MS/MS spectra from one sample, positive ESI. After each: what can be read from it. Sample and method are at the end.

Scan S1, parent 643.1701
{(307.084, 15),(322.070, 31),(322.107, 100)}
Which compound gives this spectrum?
Formula candidates: C37H27N2O9+ (score 0.11, explains 100%). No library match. CE 27.5.

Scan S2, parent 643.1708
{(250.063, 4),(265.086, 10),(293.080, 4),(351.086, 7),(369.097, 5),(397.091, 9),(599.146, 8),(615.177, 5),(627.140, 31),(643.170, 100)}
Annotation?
Neutral losses: CO to 615.177. Formula candidates: C37H27N2O9+ (score 0.17, explains 97%). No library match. CE 27.5.

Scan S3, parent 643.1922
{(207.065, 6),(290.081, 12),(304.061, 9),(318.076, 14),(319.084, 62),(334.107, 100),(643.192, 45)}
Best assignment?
Formula candidates: C34H31N2O11+ (score 0.27, explains 96%). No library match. CE 27.5.

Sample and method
Study organism: Coptis chinensis
Mass spectrometer: Q Exactive
Title: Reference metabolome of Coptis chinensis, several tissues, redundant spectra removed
